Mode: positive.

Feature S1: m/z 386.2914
95.085 <40> C7H11+ | 96.089 <3> | 97.101 <4> C7H13+
99.080 <1> | 109.101 <52> C8H13+ | 110.104 <4>
123.117 <16> C9H15+ | 124.120 <1> | 144.102 <23> C7H14NO2+
145.049 <5> C6H9O4+ | 145.105 <2> | 162.113 <1>
165.163 <28> C12H21+ | 166.167 <4> | 167.169 <1>
183.174 <38> C12H23O+ | 184.176 <3> | 189.166 <3>
207.172 <1> | 309.206 <3> C18H29O4+ loss of C3H11NO | 327.216 <6> C18H31O5+ loss of C3H9N
353.173 <1> | 386.290 <100> precursor
Interpretation: Likely formula C21H39NO5 ([M+H]+, ion C21H40NO5+). RT = 7.3 min

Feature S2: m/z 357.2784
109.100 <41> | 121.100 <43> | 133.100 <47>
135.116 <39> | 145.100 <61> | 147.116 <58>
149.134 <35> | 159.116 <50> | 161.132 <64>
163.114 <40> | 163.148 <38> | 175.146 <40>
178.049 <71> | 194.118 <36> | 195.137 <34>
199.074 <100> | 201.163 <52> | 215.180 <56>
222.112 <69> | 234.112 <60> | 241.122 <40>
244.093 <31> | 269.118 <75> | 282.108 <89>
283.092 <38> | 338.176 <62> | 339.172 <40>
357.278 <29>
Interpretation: The ion is C24H37O2+. Much of the strong signal is not assigned to this ion. RT = 7.3 min

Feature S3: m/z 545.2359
166.086 <6> | 180.098 <6> | 199.024 <10> C8H7O6+
203.180 <5> C15H23+ | 252.129 <5> | 283.201 <6> C18H28NaO+
297.181 <5> C18H26NaO2+ | 309.141 <6> | 323.174 <6>
323.211 <5> | 327.204 <6> | 329.204 <11>
330.213 <7> | 343.169 <5> C24H23O2+ | 353.175 <7> C22H25O4+ loss of C5H13NaO6
353.207 <8> C21H30NaO3+ loss of C6H8O7 | 369.203 <100> C21H30NaO4+ loss of C6H8O6 | 370.204 <20>
371.218 <6> C21H32NaO4+ loss of C6H6O6 | 388.204 <6> | 396.223 <6>
402.288 <6> | 403.169 <6> C20H28NaO7+ loss of C7H10O3 | 429.192 <7> C24H29O7+ loss of C3H9NaO3
440.197 <6> | 473.178 <6> | 529.280 <6>
545.234 <30> precursor
Interpretation: Best ion formula, uncertain: C27H38NaO10+. A better scan would help confirm this. RT = 7.4 min

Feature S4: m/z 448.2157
123.079 <2> | 169.064 <2> | 187.075 <19> C12H11O2+
188.077 <3> | 193.121 <4> C12H17O2+ | 215.069 <4>
217.121 <7> C14H17O2+ | 219.137 <2> | 233.152 <3>
245.153 <100> C16H21O2+ | 246.156 <15> | 257.151 <20> C17H21O2+ loss of C7H13NO3S
258.157 <4> | 267.135 <3> | 271.133 <3>
285.147 <13> C18H21O3+ loss of C6H13NO2S | 286.150 <4> | 299.200 <3>
309.184 <5> C21H25O2+ loss of C3H9NO3S | 312.172 <4> | 327.195 <42> C21H27O3+ loss of C3H7NO2S
328.199 <11> | 329.207 <2> | 448.211 <2> precursor
Interpretation: Best ion formula, uncertain: C24H34NO5S+. RT = 6.9 min

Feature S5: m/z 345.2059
105.071 <40> | 133.100 <66> C10H13+ | 137.062 <46>
147.116 <49> C11H15+ loss of C10H14O4 | 161.060 <41> C10H9O2+ loss of C11H20O2 | 175.074 <48>
175.111 <47> C12H15O+ loss of C9H14O3 | 189.089 <32> | 191.108 <67>
201.089 <32> C13H13O2+ loss of C8H16O2 | 207.101 <69> C12H15O3+ loss of C9H14O | 213.090 <66> C14H13O2+ loss of C7H16O2
215.106 <36> C14H15O2+ loss of C7H14O2 | 217.118 <31> | 221.127 <41>
229.120 <33> | 231.100 <37> C14H15O3+ loss of C7H14O | 239.141 <62> C17H19O+ loss of C4H10O3
243.138 <72> C16H19O2+ loss of C5H10O2 | 245.114 <33> | 255.138 <66> C17H19O2+ loss of C4H10O2
257.153 <42> C17H21O2+ loss of C4H8O2 | 269.152 <41> C18H21O2+ loss of C3H8O2 | 271.130 <40> C17H19O3+ loss of C4H10O
273.148 <56> C17H21O3+ loss of C4H8O | 285.147 <57> C18H21O3+ loss of C3H8O | 327.197 <100>
328.198 <42>
Interpretation: The ion is C21H29O4+. RT = 7.4 min

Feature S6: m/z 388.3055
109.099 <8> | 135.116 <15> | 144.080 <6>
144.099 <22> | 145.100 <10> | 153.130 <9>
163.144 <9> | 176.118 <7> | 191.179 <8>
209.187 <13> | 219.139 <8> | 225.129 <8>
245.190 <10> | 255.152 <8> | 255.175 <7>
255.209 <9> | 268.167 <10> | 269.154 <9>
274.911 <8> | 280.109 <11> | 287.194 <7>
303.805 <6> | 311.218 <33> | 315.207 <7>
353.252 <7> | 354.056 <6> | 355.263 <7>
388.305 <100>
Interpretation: Low-mass fragments fit 144.080 C10H10N+, 135.116 C10H15+. RT = 6.8 min

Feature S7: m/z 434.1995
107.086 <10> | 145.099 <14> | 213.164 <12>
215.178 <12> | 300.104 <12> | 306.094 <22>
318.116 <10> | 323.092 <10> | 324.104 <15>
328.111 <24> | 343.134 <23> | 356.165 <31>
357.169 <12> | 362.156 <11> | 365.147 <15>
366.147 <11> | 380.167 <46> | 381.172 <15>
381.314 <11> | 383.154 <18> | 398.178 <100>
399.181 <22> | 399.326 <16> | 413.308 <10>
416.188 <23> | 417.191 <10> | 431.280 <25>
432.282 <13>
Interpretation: Precursor loses H2O to 416.188, 2 H2O to 398.178, 3 H2O to 380.167, C3H9NO2 to 343.134. Low-mass fragments fit 107.086 C8H11+. RT = 7.2 min

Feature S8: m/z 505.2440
113.023 <4> | 133.100 <4> C10H13+ | 141.018 <26> C6H5O4+
159.027 <5> C6H7O5+ | 209.117 <17> C12H17O3+ | 223.133 <5> C13H19O3+
233.117 <20> C14H17O3+ | 234.118 <4> | 235.130 <6>
247.131 <9> C15H19O3+ | 249.147 <6> C15H21O3+ | 255.137 <6> C17H19O2+
259.132 <4> | 261.148 <8> C16H21O3+ | 273.146 <13> C17H21O3+
274.151 <4> | 285.150 <4> | 287.163 <6> C18H23O3+
311.200 <14> C21H27O2+ loss of C6H10O7 | 312.202 <4> | 327.195 <9> C21H27O3+ loss of C6H10O6
328.201 <5> | 329.210 <100> C21H29O3+ loss of C6H8O6 | 330.213 <25>
331.217 <4> | 339.193 <4> C22H27O3+ loss of C5H10O6 | 341.211 <4>
505.243 <15> precursor
Interpretation: Best ion formula, uncertain: C27H37O9+. RT = 7.4 min

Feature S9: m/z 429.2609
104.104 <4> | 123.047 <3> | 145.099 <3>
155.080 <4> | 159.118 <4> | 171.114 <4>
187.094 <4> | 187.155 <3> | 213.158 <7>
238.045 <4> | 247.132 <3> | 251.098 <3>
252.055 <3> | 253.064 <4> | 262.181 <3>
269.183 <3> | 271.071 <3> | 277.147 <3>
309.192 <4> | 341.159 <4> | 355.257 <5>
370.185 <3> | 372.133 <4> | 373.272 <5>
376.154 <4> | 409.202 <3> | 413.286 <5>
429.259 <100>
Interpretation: Best ion formula, uncertain: C24H38NaO5+. RT = 7.1 min

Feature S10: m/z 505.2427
107.083 <6> | 149.096 <6> C10H13O+ | 193.121 <29> C12H17O2+
195.117 <6> C15H15+ | 199.073 <9> | 205.121 <8> C13H17O2+
213.091 <6> C14H13O2+ | 217.121 <17> C14H17O2+ | 218.125 <7>
219.139 <10> | 223.111 <15> C16H15O+ | 231.136 <14> C15H19O2+
233.153 <10> C15H21O2+ | 241.122 <19> C16H17O2+ | 245.154 <11> C16H21O2+
257.151 <9> | 259.167 <7> | 269.152 <16> C18H21O2+
287.162 <6> C18H23O3+ | 293.186 <7> | 296.177 <10>
301.216 <13> C20H29O2+ | 311.200 <100> C21H27O2+ loss of C6H10O7 | 312.203 <25>
327.193 <7> C21H27O3+ loss of C6H10O6 | 329.210 <88> C21H29O3+ loss of C6H8O6 | 330.213 <16>
414.173 <9>
Interpretation: Best ion formula, uncertain: C27H37O9+. RT = 7.0 min

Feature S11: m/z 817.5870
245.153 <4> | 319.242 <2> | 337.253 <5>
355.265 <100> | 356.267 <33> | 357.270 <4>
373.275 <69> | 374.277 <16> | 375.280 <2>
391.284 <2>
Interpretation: The ion is C48H81O10+. A better scan would help confirm this. RT = 7.1 min

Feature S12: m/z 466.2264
135.121 <26> | 145.099 <29> | 163.076 <23>
181.121 <20> C11H17O2+ | 193.121 <36> C12H17O2+ | 205.114 <21>
205.153 <32> | 217.125 <39> C11H21O2S+ | 219.136 <26> C14H19O2+
231.140 <21> C12H23O2S+ | 233.151 <27> | 257.155 <20> C14H25O2S+
269.153 <19> C18H21O2+ loss of C6H15NO4S | 279.175 <20> C20H23O+ loss of C4H13NO5S | 288.131 <19>
297.182 <64> | 298.182 <24> C16H28NO2S+ loss of C8H8O4 | 299.198 <27> C20H27O2+ loss of C4H9NO4S
300.207 <41> C20H28O2+• | 303.159 <38> C18H23O4+ loss of C6H13NO2S | 325.184 <41> C21H27NS+•
326.177 <25> C17H28NO3S+ loss of C7H8O3 | 327.191 <49> | 327.218 <25> C21H29NO2+•
343.194 <59> C18H31O4S+ loss of C6H5NO2 | 345.207 <100> | 410.143 <20>
464.319 <24>
Interpretation: Likely formula C24H35NO6S ([M+H]+, ion C24H36NO6S+). A better scan would help confirm this. RT = 6.9 min.
Ranked candidates for C24H35NO6S [M+H]+: CCCCCc1cc(O)c2c(c1)OC(C)(C)C1CCC(C(=O)O)C(SCC(N)C(=O)O)C21 (in silico) (0.10); something else (0.90)

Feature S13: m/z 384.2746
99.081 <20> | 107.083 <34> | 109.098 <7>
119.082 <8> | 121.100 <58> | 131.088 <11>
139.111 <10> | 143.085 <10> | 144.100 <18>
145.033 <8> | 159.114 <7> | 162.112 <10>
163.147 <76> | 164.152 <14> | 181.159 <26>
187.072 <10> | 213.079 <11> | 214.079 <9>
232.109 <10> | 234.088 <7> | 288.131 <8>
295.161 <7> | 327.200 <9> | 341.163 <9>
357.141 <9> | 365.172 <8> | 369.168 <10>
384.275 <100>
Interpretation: Best ion formula, uncertain: C21H38NO5+. RT = 6.8 min

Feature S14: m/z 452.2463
109.101 <10> C8H13+ | 121.099 <5> | 133.100 <12> C10H13+
151.110 <8> | 193.121 <100> C12H17O2+ | 194.124 <14>
201.091 <5> C13H13O2+ | 207.137 <12> C13H19O2+ | 217.121 <24> C14H17O2+
218.125 <5> | 219.137 <17> C14H19O2+ | 223.129 <5>
231.136 <22> C15H19O2+ | 232.141 <8> | 233.152 <25> C15H21O2+
235.166 <9> | 245.152 <17> C16H21O2+ | 257.153 <20> C17H21O2+ loss of C7H17NO3S
258.156 <5> | 259.168 <5> C17H23O2+ loss of C7H15NO3S | 271.167 <18> C18H23O2+ loss of C6H15NO3S
273.183 <6> C18H25O2+ loss of C6H13NO3S | 301.216 <7> C20H29O2+ loss of C4H9NO3S | 313.215 <55> C21H29O2+ loss of C3H9NO3S
314.220 <9> | 331.225 <89> C21H31O3+ loss of C3H7NO2S | 332.228 <23>
452.246 <9> precursor
Interpretation: Best ion formula, uncertain: C24H38NO5S+. RT = 7.0 min

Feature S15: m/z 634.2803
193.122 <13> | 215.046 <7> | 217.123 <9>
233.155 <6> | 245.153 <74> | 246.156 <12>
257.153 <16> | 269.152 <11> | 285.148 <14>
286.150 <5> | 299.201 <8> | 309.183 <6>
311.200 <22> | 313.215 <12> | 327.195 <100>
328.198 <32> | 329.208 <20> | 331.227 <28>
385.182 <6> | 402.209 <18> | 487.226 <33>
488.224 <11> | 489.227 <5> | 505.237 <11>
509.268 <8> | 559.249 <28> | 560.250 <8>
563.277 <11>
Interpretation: Precursor loses C2H5NO2 to 559.249, C5H7NO3 to 505.237, C6H10O4 to 488.224. RT = 6.8 min

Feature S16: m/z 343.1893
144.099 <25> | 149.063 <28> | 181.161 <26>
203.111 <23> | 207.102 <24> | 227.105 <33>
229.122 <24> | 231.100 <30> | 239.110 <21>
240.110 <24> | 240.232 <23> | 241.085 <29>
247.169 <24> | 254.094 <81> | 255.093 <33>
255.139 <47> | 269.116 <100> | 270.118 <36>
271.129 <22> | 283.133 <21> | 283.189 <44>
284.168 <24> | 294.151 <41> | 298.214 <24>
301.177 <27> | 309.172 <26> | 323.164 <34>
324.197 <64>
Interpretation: Best ion formula, uncertain: C21H27O4+. Much of the strong signal is not assigned to this ion. RT = 7.2 min

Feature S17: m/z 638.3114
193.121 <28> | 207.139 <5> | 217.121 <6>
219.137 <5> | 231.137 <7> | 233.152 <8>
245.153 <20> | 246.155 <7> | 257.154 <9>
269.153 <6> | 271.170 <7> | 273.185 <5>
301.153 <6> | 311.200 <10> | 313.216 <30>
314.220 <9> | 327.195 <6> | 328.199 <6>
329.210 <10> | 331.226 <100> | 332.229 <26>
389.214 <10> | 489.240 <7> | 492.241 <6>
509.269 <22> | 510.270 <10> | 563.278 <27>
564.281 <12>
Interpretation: Precursor loses C2H5NO2 to 563.278, C5H7NO3 to 509.269. RT = 6.8 min

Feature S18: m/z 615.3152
146.054 <6> | 147.070 <5> | 189.164 <6> C14H21+
190.083 <6> C9H13NNaO2+ | 202.083 <53> C10H13NNaO2+ | 203.088 <6>
253.133 <8> C16H17N2O+ | 273.153 <5> | 281.129 <10>
299.132 <9> | 313.150 <100> | 314.156 <14>
315.154 <8> | 325.150 <52> | 326.159 <7> C16H24NO6+
329.207 <6> | 345.148 <5> C23H21O3+ | 365.318 <9>
383.331 <13> | 384.332 <7> | 401.138 <6> C25H21O5+
401.340 <12> | 402.349 <6> | 447.233 <5> C24H32N4NaO3+ loss of C9H12O3
490.228 <9> C26H33N3NaO5+ loss of C7H11NO | 491.230 <7> | 585.298 <7>
615.317 <25> precursor
Interpretation: Likely formula C33H44N4O6 ([M+Na]+, ion C33H44N4NaO6+). Likely class: Tetrapyrroles and derivatives. RT = 7.4 min.
Ranked candidates for C33H44N4O6 [M+Na]+: Urobilinogen, CCC1=C(C)C(Cc2[nH]c(Cc3[nH]c(CC4NC(=O)C(C)=C4CC)c(C)c3CCC(=O)O)c(CCC(=O)O)c2C)NC1=O (0.46); CCC1=C(C)C(Cc2[nH]c(Cc3[nH]c(CC4NC(=O)C(CC)=C4C)c(C)c3CCC(=O)O)c(CCC(=O)O)c2C)NC1=O (0.06); something else (0.48)

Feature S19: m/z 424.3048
107.085 <6> C8H11+ | 135.115 <4> | 145.101 <7> C11H13+
159.115 <7> | 183.118 <4> | 197.132 <9> C15H17+
203.142 <5> C14H19O+ | 211.150 <10> | 213.163 <4>
229.154 <6> | 235.146 <4> | 241.159 <4>
243.171 <7> | 247.168 <5> C16H23O2+ loss of C8H19NO3 | 253.160 <5>
255.177 <4> | 261.185 <5> C17H25O2+ loss of C7H17NO3 | 270.201 <4>
297.183 <4> | 301.216 <6> | 335.235 <9> C24H31O+ loss of H11NO4
336.241 <5> | 353.247 <44> C24H33O2+ loss of H9NO3 | 354.250 <12>
355.261 <4> | 371.256 <100> C24H35O3+ loss of 2 H2O + NH3 | 372.260 <22>
374.261 <4>
Interpretation: [M+NH4]+ of C24H38O5; probably 3-Dehydrocholic acid, CC(CCC(=O)O)C1CCC2C3C(O)CC4CC(=O)CCC4(C)C3CC(O)C12C or a near isomer. Likely class: Steroids and steroid derivatives. RT = 7.0 min.
Ranked candidates for C24H38O5 [M+NH4]+: 3-Dehydrocholic acid, CC(CCC(=O)O)C1CCC2C3C(O)CC4CC(=O)CCC4(C)C3CC(O)C12C (0.37); something else (0.63)

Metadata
Organisms in the study include: Homo sapiens, Rattus norvegicus
Instrument: maXis
Preparation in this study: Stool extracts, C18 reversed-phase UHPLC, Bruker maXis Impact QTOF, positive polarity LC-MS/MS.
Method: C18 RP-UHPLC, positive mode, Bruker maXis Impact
Material: stool
Dataset: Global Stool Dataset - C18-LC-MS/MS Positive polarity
Keywords: Stool
